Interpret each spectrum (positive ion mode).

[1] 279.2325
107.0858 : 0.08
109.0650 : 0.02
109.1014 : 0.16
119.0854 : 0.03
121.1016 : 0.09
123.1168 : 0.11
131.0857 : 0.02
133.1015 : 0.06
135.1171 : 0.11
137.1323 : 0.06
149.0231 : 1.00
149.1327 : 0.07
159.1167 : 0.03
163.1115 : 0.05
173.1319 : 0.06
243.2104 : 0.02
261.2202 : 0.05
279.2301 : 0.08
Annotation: Fragments with one fitting formula: 163.1115 C11H15O+, 149.1327 C11H17+, 137.1323 C10H17+, 135.1171 C10H15+, 133.1015 C10H13+, 123.1168 C9H15+, 109.1014 C8H13+, 107.0858 C8H11+. Eluted at 7.6 min.

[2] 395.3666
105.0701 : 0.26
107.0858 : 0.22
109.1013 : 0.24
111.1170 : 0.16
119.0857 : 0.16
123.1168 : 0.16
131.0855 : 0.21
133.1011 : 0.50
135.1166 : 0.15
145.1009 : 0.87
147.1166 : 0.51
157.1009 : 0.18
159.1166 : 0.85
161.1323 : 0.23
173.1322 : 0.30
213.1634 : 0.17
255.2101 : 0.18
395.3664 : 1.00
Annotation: Fragments with one fitting formula: 173.1322 C13H17+, 161.1323 C12H17+, 159.1166 C12H15+, 157.1009 C12H13+, 147.1166 C11H15+, 145.1009 C11H13+, 135.1166 C10H15+, 133.1011 C10H13+, 131.0855 C10H11+, 123.1168 C9H15+, 119.0857 C9H11+, 111.1170 C8H15+, 109.1013 C8H13+, 107.0858 C8H11+, 105.0701 C8H9+. Eluted at 7.6 min.

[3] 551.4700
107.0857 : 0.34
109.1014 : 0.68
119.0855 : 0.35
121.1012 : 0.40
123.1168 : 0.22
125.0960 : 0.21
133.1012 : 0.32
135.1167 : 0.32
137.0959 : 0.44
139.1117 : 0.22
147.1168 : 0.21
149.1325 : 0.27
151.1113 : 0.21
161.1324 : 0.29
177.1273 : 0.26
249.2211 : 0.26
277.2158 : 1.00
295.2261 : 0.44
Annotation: Fragments with one fitting formula: 161.1324 C12H17+, 151.1113 C10H15O+, 149.1325 C11H17+, 147.1168 C11H15+, 139.1117 C9H15O+, 137.0959 C9H13O+, 135.1167 C10H15+, 133.1012 C10H13+, 125.0960 C8H13O+, 123.1168 C9H15+, 119.0855 C9H11+, 109.1014 C8H13+, 107.0857 C8H11+. Eluted at 7.7 min.

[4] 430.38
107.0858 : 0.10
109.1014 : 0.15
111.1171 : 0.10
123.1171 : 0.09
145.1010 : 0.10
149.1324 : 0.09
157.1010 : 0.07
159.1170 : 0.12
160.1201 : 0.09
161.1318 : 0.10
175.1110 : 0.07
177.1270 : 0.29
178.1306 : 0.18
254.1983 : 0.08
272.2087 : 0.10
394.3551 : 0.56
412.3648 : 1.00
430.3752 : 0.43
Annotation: Fragments with one fitting formula: 161.1318 C12H17+, 159.1170 C12H15+, 157.1010 C12H13+, 149.1324 C11H17+, 145.1010 C11H13+, 123.1171 C9H15+, 111.1171 C8H15+, 109.1014 C8H13+, 107.0858 C8H11+. Eluted at 7.7 min.

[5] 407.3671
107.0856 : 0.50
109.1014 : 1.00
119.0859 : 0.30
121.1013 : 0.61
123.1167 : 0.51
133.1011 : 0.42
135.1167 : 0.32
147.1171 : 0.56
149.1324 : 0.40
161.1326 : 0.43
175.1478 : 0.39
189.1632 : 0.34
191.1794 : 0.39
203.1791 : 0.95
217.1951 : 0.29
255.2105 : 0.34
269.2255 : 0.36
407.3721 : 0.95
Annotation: Fragments with one fitting formula: 161.1326 C12H17+, 149.1324 C11H17+, 147.1171 C11H15+, 135.1167 C10H15+, 133.1011 C10H13+, 123.1167 C9H15+, 119.0859 C9H11+, 109.1014 C8H13+, 107.0856 C8H11+. Eluted at 7.7 min.

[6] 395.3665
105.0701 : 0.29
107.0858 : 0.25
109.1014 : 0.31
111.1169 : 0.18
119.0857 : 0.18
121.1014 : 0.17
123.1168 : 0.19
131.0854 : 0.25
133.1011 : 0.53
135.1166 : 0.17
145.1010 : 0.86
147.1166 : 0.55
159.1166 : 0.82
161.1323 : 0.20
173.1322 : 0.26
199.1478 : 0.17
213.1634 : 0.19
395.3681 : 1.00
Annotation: Fragments with one fitting formula: 173.1322 C13H17+, 161.1323 C12H17+, 159.1166 C12H15+, 147.1166 C11H15+, 145.1010 C11H13+, 135.1166 C10H15+, 133.1011 C10H13+, 131.0854 C10H11+, 123.1168 C9H15+, 119.0857 C9H11+, 111.1169 C8H15+, 109.1014 C8H13+, 107.0858 C8H11+, 105.0701 C8H9+. Eluted at 7.7 min.

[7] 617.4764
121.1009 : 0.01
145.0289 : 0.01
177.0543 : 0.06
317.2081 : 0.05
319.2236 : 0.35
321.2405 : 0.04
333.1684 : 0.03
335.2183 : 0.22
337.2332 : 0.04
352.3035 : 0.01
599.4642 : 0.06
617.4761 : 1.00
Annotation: No annotation. Eluted at 7.7 min.

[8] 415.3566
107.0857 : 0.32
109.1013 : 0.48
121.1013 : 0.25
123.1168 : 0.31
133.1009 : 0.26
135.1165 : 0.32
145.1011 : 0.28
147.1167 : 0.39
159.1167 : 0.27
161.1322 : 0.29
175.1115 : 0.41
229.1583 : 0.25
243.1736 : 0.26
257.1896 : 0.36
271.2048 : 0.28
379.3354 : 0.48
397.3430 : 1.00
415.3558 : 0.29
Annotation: Fragments with one fitting formula: 161.1322 C12H17+, 159.1167 C12H15+, 147.1167 C11H15+, 145.1011 C11H13+, 135.1165 C10H15+, 133.1009 C10H13+, 123.1168 C9H15+, 109.1013 C8H13+, 107.0857 C8H11+. Eluted at 7.8 min.

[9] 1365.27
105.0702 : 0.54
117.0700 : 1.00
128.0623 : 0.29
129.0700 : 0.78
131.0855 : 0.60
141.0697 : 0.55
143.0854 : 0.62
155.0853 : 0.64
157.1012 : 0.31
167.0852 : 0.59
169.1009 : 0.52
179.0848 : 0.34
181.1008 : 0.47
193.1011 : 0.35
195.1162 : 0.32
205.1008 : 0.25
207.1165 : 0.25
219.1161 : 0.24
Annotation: Fragments with one fitting formula: 169.1009 C13H13+, 157.1012 C12H13+, 155.0853 C12H11+, 143.0854 C11H11+, 141.0697 C11H9+, 131.0855 C10H11+, 129.0700 C10H9+, 117.0700 C9H9+, 105.0702 C8H9+. Eluted at 7.8 min.

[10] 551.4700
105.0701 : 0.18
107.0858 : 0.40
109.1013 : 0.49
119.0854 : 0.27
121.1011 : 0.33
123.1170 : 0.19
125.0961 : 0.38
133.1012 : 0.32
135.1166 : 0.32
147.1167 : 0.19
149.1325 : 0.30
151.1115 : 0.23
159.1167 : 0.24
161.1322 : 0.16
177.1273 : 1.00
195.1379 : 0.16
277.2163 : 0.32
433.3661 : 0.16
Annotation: Fragments with one fitting formula: 161.1322 C12H17+, 159.1167 C12H15+, 151.1115 C10H15O+, 149.1325 C11H17+, 147.1167 C11H15+, 135.1166 C10H15+, 133.1012 C10H13+, 125.0961 C8H13O+, 123.1170 C9H15+, 119.0854 C9H11+, 109.1013 C8H13+, 107.0858 C8H11+, 105.0701 C8H9+. Eluted at 7.8 min.

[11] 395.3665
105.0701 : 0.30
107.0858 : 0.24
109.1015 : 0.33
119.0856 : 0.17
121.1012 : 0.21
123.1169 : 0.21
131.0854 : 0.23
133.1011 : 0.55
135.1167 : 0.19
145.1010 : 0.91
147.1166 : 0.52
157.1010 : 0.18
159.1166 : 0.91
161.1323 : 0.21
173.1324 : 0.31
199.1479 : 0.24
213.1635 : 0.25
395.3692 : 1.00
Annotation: Fragments with one fitting formula: 173.1324 C13H17+, 161.1323 C12H17+, 159.1166 C12H15+, 157.1010 C12H13+, 147.1166 C11H15+, 145.1010 C11H13+, 135.1167 C10H15+, 133.1011 C10H13+, 131.0854 C10H11+, 123.1169 C9H15+, 119.0856 C9H11+, 109.1015 C8H13+, 107.0858 C8H11+, 105.0701 C8H9+. Eluted at 7.9 min.

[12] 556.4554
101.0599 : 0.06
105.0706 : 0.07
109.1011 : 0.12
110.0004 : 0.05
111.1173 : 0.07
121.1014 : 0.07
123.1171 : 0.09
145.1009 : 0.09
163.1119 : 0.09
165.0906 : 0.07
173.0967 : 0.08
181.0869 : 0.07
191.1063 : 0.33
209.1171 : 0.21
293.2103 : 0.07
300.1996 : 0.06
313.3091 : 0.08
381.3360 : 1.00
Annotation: Fragments with one fitting formula: 163.1119 C11H15O+, 145.1009 C11H13+, 123.1171 C9H15+, 111.1173 C8H15+, 109.1011 C8H13+, 101.0599 C5H9O2+. Eluted at 7.9 min.

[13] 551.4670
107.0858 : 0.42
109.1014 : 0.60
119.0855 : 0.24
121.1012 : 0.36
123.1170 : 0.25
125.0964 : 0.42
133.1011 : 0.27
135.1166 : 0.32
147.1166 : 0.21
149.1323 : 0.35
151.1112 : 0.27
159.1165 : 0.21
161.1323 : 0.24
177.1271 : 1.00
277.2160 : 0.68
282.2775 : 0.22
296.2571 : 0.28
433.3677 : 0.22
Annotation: Fragments with one fitting formula: 161.1323 C12H17+, 159.1165 C12H15+, 149.1323 C11H17+, 147.1166 C11H15+, 135.1166 C10H15+, 133.1011 C10H13+, 125.0964 C8H13O+, 123.1170 C9H15+, 119.0855 C9H11+, 109.1014 C8H13+, 107.0858 C8H11+. Eluted at 7.9 min.

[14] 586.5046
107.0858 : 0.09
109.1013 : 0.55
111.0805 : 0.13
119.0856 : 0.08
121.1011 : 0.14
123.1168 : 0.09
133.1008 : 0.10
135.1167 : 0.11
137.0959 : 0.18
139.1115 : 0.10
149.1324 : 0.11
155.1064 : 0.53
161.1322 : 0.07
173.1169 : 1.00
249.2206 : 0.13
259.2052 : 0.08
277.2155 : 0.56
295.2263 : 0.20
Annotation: Fragments with one fitting formula: 173.1169 C9H17O3+, 161.1322 C12H17+, 155.1064 C9H15O2+, 149.1324 C11H17+, 139.1115 C9H15O+, 137.0959 C9H13O+, 135.1167 C10H15+, 133.1008 C10H13+, 123.1168 C9H15+, 119.0856 C9H11+, 111.0805 C7H11O+, 109.1013 C8H13+, 107.0858 C8H11+. Eluted at 8.0 min.

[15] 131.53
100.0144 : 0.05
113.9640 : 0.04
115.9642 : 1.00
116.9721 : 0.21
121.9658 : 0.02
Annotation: Likely inorganic or metal-containing ion. Eluted at 8.0 min.

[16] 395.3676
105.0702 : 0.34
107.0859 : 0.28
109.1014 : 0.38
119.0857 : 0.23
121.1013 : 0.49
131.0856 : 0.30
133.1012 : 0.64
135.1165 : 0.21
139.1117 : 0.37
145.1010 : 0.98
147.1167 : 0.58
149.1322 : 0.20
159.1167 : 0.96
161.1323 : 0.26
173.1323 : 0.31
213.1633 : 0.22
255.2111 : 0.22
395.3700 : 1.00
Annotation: Fragments with one fitting formula: 173.1323 C13H17+, 161.1323 C12H17+, 159.1167 C12H15+, 149.1322 C11H17+, 147.1167 C11H15+, 145.1010 C11H13+, 139.1117 C9H15O+, 135.1165 C10H15+, 133.1012 C10H13+, 131.0856 C10H11+, 119.0857 C9H11+, 109.1014 C8H13+, 107.0859 C8H11+, 105.0702 C8H9+. Eluted at 8.0 min.

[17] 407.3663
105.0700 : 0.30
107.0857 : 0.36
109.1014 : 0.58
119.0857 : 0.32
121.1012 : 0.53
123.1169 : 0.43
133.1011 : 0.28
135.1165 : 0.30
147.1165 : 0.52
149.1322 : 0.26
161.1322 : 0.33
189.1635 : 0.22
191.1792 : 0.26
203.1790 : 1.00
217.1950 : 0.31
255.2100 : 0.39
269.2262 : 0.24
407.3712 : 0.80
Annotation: Fragments with one fitting formula: 161.1322 C12H17+, 149.1322 C11H17+, 147.1165 C11H15+, 135.1165 C10H15+, 133.1011 C10H13+, 123.1169 C9H15+, 119.0857 C9H11+, 109.1014 C8H13+, 107.0857 C8H11+, 105.0700 C8H9+. Eluted at 8.0 min.

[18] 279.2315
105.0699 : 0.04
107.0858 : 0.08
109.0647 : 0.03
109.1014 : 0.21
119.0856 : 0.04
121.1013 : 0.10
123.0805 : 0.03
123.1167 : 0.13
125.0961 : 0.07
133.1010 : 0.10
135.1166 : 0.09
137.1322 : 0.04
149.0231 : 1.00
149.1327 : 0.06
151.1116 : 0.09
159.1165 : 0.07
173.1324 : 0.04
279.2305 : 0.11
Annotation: Fragments with one fitting formula: 151.1116 C10H15O+, 149.1327 C11H17+, 135.1166 C10H15+, 133.1010 C10H13+, 125.0961 C8H13O+, 123.1167 C9H15+, 109.1014 C8H13+, 107.0858 C8H11+. Eluted at 8.1 min.

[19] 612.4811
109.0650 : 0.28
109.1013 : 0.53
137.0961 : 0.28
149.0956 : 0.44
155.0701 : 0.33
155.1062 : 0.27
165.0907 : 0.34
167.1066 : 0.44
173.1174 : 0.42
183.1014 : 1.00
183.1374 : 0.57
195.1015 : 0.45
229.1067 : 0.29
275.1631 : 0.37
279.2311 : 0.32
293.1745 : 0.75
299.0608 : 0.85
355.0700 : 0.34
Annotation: Fragments with one fitting formula: 173.1174 C9H17O3+, 155.1062 C9H15O2+, 155.0701 C8H11O3+, 149.0956 C10H13O+, 137.0961 C9H13O+, 109.1013 C8H13+, 109.0650 C7H9O+. Eluted at 8.1 min.

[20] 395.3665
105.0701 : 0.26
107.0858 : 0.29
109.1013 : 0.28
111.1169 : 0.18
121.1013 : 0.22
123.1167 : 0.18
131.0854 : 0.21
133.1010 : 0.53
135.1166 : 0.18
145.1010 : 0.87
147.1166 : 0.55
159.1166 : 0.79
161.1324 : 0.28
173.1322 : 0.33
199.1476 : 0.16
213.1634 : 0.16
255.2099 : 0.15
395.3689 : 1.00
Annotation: Fragments with one fitting formula: 173.1322 C13H17+, 161.1324 C12H17+, 159.1166 C12H15+, 147.1166 C11H15+, 145.1010 C11H13+, 135.1166 C10H15+, 133.1010 C10H13+, 131.0854 C10H11+, 123.1167 C9H15+, 111.1169 C8H15+, 109.1013 C8H13+, 107.0858 C8H11+, 105.0701 C8H9+. Eluted at 8.1 min.

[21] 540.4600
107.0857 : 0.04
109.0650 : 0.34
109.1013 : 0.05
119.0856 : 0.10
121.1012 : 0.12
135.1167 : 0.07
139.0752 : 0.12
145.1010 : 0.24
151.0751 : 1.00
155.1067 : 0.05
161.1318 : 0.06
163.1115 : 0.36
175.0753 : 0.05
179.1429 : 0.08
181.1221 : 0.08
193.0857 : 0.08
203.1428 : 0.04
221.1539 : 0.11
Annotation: Fragments with one fitting formula: 163.1115 C11H15O+, 161.1318 C12H17+, 155.1067 C9H15O2+, 145.1010 C11H13+, 135.1167 C10H15+, 119.0856 C9H11+, 109.0650 C7H9O+. Eluted at 8.1 min.

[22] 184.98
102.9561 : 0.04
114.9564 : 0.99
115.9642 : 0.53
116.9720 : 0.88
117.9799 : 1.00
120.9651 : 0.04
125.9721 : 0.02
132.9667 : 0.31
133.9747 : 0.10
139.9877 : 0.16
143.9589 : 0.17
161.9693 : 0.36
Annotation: Likely inorganic or metal-containing ion. Eluted at 8.1 min.

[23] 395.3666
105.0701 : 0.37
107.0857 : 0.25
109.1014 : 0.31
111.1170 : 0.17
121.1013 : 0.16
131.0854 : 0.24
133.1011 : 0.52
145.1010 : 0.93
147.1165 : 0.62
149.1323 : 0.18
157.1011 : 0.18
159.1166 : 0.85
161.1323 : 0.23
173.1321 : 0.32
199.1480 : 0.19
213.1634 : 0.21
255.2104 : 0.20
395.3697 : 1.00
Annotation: Fragments with one fitting formula: 173.1321 C13H17+, 161.1323 C12H17+, 159.1166 C12H15+, 157.1011 C12H13+, 149.1323 C11H17+, 147.1165 C11H15+, 145.1010 C11H13+, 133.1011 C10H13+, 131.0854 C10H11+, 111.1170 C8H15+, 109.1014 C8H13+, 107.0857 C8H11+, 105.0701 C8H9+. Eluted at 8.2 min.

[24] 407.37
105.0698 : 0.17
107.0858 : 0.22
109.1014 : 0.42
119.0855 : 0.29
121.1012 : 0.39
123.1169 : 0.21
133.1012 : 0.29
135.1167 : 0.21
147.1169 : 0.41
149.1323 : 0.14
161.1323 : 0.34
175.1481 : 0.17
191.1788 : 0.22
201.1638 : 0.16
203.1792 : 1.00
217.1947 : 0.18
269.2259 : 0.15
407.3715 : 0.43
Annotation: Fragments with one fitting formula: 161.1323 C12H17+, 149.1323 C11H17+, 147.1169 C11H15+, 135.1167 C10H15+, 133.1012 C10H13+, 123.1169 C9H15+, 119.0855 C9H11+, 109.1014 C8H13+, 107.0858 C8H11+, 105.0698 C8H9+. Eluted at 8.2 min.

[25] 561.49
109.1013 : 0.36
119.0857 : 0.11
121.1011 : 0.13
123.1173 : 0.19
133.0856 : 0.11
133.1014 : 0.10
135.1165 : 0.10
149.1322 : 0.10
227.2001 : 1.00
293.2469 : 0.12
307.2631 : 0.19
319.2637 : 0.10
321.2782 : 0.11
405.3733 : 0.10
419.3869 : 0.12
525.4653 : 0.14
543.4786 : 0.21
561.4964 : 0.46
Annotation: Fragments with one fitting formula: 149.1322 C11H17+, 135.1165 C10H15+, 133.1014 C10H13+, 133.0856 C6H13O3+, 123.1173 C9H15+, 119.0857 C9H11+, 109.1013 C8H13+. Eluted at 8.3 min.

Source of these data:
Listed for the study as a whole: Homo sapiens, Felis catus
Instrument: qExactive
Study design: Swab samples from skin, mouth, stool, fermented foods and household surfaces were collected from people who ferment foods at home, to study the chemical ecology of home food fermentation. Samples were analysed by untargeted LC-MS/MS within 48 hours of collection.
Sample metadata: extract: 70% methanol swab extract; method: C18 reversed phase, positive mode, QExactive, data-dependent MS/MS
Project: Fermentation Festival Samples GNPS
